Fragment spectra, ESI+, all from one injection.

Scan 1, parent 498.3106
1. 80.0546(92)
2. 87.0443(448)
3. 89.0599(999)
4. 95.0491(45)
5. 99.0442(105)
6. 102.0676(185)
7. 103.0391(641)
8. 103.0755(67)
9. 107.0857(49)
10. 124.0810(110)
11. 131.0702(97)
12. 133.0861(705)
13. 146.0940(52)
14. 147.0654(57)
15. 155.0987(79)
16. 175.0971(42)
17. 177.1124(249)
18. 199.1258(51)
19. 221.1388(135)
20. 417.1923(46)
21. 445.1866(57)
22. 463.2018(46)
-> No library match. Candidate ion formulas, none certain: C23H50NO6P2+ (score 0.15, explains 81%). Low-mass fragments fit 147.0654 C6H11O4+, 133.0861 C6H13O3+, 131.0702 C6H11O3+, 103.0755 C5H11O2+, 103.0391 C4H7O3+, 99.0442 C5H7O2+, 89.0599 C4H9O2+, 87.0443 C4H7O2+. RT = 6.3 min

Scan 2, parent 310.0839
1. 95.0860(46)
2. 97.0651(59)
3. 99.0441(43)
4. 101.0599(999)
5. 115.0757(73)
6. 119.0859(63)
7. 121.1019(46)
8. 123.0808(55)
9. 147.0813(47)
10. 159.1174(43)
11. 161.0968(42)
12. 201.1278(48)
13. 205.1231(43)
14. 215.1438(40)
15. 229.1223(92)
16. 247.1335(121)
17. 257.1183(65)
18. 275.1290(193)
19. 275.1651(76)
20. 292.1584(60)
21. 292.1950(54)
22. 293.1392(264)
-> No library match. Candidate ion formulas, none certain: C14H17NO5P+ (score 0.61, explains 54%); C15H17ClNO4+ (score 0.31, explains 59%). Top candidate: [M+H]+ of C14H16NO5P. If C14H17NO5P+: peaks explained: 205.1231 C13H17O2+, 161.0968 C11H13O+, 159.1174 C12H15+, 147.0813 C10H11O+, 123.0808 C8H11O+, 121.1019 C9H13+, 119.0859 C9H11+, 115.0757 C6H11O2+, 101.0599 C5H9O2+, 99.0441 C5H7O2+, 97.0651 C6H9O+, 95.0860 C7H11+. RT = 6.5 min

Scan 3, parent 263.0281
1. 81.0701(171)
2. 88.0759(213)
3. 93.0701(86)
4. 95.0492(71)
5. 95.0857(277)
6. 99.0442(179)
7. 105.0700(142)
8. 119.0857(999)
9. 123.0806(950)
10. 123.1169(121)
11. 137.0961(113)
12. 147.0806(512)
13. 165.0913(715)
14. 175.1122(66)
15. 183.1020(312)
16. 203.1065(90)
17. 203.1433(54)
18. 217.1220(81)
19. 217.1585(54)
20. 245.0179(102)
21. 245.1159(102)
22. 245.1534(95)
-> Tentative composition C10H16BrO3+. RT = 6.5 min.
Peak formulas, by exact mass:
- 81.0701 C6H9+
- 93.0701 C7H9+
- 95.0492 C6H7O+
- 95.0857 C7H11+
- 99.0442 C5H7O2+
- 105.0700 C8H9+
- 119.0857 C9H11+
- 123.0806 C8H11O+
- 123.1169 C9H15+
- 137.0961 C9H13O+
- 147.0806 C10H11O+
- 165.0913 C10H13O2+ (H3BrO lost)
- 183.1020 C10H15O3+ (HBr lost)
- 245.0179 C10H14BrO2+ (H2O lost)

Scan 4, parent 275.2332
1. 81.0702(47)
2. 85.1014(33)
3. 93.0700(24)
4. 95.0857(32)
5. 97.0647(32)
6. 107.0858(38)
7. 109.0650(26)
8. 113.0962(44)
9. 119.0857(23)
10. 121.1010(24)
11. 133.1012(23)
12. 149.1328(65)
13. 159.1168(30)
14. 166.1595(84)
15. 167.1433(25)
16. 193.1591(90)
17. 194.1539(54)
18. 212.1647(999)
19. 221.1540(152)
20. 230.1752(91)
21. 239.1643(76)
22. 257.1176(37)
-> Tentative composition C14H31N2O3+. Another ion of the same compound would help confirm this. RT = 6.7 min.
Peak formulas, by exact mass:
- 81.0702 C6H9+
- 113.0962 C7H13O+
- 149.1328 C11H17+
- 166.1595 C11H20N+
- 193.1591 C13H21O+ (CH10N2O2 lost)
- 194.1539 C12H20NO+ (C2H11NO2 lost)
- 212.1647 C12H22NO2+ (C2H9NO lost)
- 230.1752 C12H24NO3+ (C2H7N lost)

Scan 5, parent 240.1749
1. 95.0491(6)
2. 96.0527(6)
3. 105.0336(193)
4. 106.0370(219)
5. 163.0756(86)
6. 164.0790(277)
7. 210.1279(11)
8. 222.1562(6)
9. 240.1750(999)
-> Tentative composition C17H22N+. Another ion of the same compound would help confirm this. RT = 7.5 min

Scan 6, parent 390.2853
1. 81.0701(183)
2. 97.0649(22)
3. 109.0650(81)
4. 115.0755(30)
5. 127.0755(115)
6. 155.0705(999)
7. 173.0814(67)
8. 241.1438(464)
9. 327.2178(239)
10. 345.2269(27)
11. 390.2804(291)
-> Tentative composition C20H40NO6+. RT = 8.7 min.
Peak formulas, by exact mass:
- 81.0701 C6H9+
- 109.0650 C7H9O+
- 127.0755 C7H11O2+
- 155.0705 C8H11O3+
- 173.0814 C8H13O4+
- 327.2178 C18H31O5+ (C2H9NO lost)

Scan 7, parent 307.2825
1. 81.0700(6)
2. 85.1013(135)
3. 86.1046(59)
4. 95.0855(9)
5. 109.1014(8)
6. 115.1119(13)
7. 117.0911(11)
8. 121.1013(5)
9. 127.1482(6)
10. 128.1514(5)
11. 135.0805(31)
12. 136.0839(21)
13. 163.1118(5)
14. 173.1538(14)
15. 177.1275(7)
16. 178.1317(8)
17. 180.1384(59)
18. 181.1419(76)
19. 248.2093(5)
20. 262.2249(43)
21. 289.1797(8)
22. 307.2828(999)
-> Tentative composition C20H36NO+. The selected precursor is its M+1 isotope peak. RT = 9.2 min

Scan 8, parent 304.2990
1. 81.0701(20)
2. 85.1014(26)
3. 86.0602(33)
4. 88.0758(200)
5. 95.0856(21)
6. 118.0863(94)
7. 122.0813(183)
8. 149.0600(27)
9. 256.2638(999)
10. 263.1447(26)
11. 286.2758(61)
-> Tentative composition C21H38N+. A better scan would help confirm this. RT = 9.2 min

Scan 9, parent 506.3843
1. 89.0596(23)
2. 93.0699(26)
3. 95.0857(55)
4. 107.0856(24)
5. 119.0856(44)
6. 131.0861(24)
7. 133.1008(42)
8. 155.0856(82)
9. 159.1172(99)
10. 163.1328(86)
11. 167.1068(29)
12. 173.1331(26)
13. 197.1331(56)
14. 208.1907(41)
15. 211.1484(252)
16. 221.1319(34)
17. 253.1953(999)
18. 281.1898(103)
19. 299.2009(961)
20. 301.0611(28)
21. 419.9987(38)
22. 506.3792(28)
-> Tentative composition C30H52NO5+. RT = 11.1 min.
Peak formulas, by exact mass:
- 95.0857 C7H11+
- 119.0856 C9H11+
- 133.1008 C10H13+
- 155.0856 C12H11+
- 159.1172 C12H15+
- 163.1328 C8H19O3+
- 197.1331 C15H17+
- 211.1484 C16H19+
- 253.1953 C19H25+
- 506.3792 precursor

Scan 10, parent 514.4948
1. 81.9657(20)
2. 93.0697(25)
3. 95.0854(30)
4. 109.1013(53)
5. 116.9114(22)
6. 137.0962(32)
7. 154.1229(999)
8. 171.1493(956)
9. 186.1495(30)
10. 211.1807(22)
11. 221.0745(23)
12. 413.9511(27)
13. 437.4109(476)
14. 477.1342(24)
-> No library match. Candidate ion formulas, none certain: C30H64N3O3+ (score 0.44, explains 78%). Low-mass fragments fit 171.1493 C9H19N2O+, 154.1229 C9H16NO+, 109.1013 C8H13+. RT = 11.8 min

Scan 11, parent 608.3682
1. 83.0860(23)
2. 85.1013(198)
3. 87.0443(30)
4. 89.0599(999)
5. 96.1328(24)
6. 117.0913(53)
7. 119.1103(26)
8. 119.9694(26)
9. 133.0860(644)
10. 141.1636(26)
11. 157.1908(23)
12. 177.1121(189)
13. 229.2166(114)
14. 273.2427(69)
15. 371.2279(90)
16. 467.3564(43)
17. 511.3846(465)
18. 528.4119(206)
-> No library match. No formula scored well. Losses from the precursor: SO3 to 528.4119. Low-mass fragments fit 133.0860 C6H13O3+, 117.0913 C6H13O2+, 89.0599 C4H9O2+, 85.1013 C6H13+. RT = 11.9 min

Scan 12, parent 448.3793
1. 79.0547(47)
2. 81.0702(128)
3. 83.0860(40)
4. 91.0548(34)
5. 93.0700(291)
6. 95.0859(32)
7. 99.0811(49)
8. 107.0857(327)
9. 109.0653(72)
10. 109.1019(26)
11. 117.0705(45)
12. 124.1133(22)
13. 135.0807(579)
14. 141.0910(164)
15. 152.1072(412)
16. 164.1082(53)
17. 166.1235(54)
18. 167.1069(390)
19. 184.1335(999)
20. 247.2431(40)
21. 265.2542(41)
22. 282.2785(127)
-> Tentative composition C28H50NO3+. RT = 12.0 min.
Peak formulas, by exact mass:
- 79.0547 C6H7+
- 81.0702 C6H9+
- 83.0860 C6H11+
- 93.0700 C7H9+
- 99.0811 C6H11O+
- 107.0857 C8H11+
- 109.0653 C7H9O+
- 117.0705 C9H9+
- 135.0807 C9H11O+
- 141.0910 C8H13O2+
- 152.1072 C9H14NO+
- 166.1235 C10H16NO+
- 167.1069 C10H15O2+
- 184.1335 C10H18NO2+
- 282.2785 C18H36NO+

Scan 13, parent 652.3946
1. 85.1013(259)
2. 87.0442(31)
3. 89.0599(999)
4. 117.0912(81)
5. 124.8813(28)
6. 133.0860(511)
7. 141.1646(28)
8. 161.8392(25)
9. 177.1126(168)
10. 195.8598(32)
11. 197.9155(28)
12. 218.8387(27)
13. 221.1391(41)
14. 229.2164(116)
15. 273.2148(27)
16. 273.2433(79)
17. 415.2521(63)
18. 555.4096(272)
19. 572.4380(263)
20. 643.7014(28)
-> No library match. No formula scored well. Losses from the precursor: SO3 to 572.4380. Low-mass fragments fit 133.0860 C6H13O3+, 117.0912 C6H13O2+, 89.0599 C4H9O2+, 85.1013 C6H13+. RT = 12.0 min

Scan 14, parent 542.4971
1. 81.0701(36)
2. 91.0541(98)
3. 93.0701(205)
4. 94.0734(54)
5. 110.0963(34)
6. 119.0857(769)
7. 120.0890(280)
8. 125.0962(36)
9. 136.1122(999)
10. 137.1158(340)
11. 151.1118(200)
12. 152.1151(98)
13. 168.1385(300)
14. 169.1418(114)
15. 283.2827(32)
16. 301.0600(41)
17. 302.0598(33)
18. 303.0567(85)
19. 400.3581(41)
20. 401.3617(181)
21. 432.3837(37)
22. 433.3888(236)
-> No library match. No formula scored well. Low-mass fragments fit 168.1385 C10H18NO+, 151.1118 C10H15O+, 136.1122 C9H14N+, 119.0857 C9H11+, 93.0701 C7H9+, 91.0541 C7H7+. RT = 12.3 min

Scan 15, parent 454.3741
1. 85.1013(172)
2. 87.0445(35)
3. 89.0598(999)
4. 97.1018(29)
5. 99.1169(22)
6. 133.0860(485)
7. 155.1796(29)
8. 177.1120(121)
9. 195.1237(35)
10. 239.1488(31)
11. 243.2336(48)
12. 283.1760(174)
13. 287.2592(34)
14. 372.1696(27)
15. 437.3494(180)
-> Tentatively CCCCCCCCCCCOCCOCCOCCOCCOCCOCCO or a related isomer (C23H48O7, [M+NH4]+). RT = 13.0 min.
Ranked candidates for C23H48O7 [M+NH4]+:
- CCCCCCCCCCCOCCOCCOCCOCCOCCOCCO 66%
- other 34%
Peak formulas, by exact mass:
- 85.1013 C6H13+
- 89.0598 C4H9O2+
- 133.0860 C6H13O3+
- 177.1120 C8H17O4+
- 283.1760 C12H27O7+

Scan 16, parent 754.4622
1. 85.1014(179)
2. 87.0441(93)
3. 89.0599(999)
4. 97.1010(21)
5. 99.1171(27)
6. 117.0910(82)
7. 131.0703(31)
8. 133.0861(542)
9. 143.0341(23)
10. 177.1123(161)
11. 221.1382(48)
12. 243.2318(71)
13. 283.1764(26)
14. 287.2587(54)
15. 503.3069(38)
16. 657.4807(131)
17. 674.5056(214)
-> C33H72NO15S+; most likely C33H68O15S as [M+NH4]+. No structure assigned. RT = 13.1 min.
Ranked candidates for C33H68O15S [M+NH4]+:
- CCCCCCCCCCCOCCOCCOCCOCCOCCOCCOCCOCCOCCOCCOCCOS(=O)(=O)O (in silico) 16%
- other 84%
Peak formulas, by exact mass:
- 85.1014 C6H13+
- 87.0441 C4H7O2+
- 89.0599 C4H9O2+
- 117.0910 C6H13O2+
- 133.0861 C6H13O3+
- 177.1123 C8H17O4+
- 221.1382 C10H21O5+
- 243.2318 C15H31O2+
- 287.2587 C17H35O3+
- 657.4807 C33H69O12+ (H3NO3S lost)

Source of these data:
Source given for the study: environmental samples
MS platform: Q Exactive
Study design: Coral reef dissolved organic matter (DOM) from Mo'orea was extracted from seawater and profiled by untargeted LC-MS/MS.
Material: seawater DOM (PPL extract)
Setting: coral reef, Mo'orea
Method: Q Exactive LC-MS/MS, PPL extract
Dataset: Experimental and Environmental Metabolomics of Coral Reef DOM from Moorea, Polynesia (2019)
